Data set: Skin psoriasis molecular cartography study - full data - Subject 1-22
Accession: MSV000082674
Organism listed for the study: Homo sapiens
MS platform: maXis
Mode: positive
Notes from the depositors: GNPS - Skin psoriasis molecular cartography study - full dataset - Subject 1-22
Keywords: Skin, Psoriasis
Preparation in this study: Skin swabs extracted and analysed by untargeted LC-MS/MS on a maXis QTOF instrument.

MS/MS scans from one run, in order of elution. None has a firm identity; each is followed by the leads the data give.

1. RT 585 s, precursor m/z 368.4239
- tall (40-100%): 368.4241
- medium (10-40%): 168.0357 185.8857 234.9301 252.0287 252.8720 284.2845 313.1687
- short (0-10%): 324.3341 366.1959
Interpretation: Ion formula probably C25H54N+.

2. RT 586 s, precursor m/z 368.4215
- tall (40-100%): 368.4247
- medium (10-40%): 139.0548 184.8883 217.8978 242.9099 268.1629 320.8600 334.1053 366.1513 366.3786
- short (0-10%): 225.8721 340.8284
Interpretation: Ion formula probably C25H54N+. A better scan would help confirm this.

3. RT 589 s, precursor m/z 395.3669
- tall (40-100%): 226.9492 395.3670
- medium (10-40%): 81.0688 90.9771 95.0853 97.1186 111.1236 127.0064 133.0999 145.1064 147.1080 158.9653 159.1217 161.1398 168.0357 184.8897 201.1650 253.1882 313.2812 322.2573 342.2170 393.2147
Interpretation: By mass alone: 161.1398 C6H17N4O+, 95.0853 C7H11+. No formula scored well. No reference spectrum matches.

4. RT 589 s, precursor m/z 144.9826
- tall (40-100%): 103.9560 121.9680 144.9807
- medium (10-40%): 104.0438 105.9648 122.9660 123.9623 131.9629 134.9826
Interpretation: Likely inorganic or metal-containing ion. Estimated probability 0.80.

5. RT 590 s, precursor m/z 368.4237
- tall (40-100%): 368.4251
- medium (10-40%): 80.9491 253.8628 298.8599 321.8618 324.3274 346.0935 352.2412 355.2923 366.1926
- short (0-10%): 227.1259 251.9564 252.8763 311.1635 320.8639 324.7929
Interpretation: Ion formula probably C25H54N+. A better scan would help confirm this. Some main peaks are unassigned, so the spectrum may be mixed.

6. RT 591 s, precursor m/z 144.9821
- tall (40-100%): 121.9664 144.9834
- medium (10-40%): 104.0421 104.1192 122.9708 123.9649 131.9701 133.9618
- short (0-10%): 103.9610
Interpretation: Likely inorganic or metal-containing ion. Estimated probability 0.80.

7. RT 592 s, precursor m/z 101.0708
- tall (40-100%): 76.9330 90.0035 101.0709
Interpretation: Ion formula probably C4H9N2O+. A better scan would help confirm this.

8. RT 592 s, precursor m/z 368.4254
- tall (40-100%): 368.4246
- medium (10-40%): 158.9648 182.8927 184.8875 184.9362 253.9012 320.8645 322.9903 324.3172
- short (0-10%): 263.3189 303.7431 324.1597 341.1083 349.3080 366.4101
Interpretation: Ion formula probably C25H54N+. A better scan would help confirm this.

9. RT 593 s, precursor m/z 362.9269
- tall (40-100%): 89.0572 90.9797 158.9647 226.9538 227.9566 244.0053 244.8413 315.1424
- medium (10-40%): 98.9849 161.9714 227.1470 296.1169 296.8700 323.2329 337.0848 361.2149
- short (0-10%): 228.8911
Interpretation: Likely inorganic or metal-containing ion. A better scan would help confirm this. Estimated probability 0.76.

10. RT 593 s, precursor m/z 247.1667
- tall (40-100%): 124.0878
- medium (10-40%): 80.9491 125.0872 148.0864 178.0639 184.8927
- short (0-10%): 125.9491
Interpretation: The ion is C12H19N6+. A better scan would help confirm this. Estimated probability 0.93.
Assigned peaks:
- m/z 148.0864 C8H10N3+
- m/z 124.0878 C6H10N3+

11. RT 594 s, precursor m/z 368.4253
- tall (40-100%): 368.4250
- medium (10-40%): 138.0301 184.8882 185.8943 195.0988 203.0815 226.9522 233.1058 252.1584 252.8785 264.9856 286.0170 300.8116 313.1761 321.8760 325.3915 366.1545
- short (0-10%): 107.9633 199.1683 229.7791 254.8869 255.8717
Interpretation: Ion formula probably C25H54N+. A better scan would help confirm this. Some main peaks are unassigned, so the spectrum may be mixed.

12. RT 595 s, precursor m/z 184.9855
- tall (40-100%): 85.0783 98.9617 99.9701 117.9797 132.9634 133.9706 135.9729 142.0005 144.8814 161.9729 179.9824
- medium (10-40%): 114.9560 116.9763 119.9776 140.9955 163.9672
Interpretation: Likely inorganic or metal-containing ion. A better scan would help confirm this. Estimated probability 0.76.

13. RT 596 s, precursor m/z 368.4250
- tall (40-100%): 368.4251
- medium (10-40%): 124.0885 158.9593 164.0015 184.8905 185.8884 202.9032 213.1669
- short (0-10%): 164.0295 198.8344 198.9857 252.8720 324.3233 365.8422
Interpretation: Ion formula probably C25H54N+.

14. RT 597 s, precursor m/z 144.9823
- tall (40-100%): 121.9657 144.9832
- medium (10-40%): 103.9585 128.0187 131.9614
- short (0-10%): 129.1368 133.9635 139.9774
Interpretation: Likely inorganic or metal-containing ion. Estimated probability 0.80.
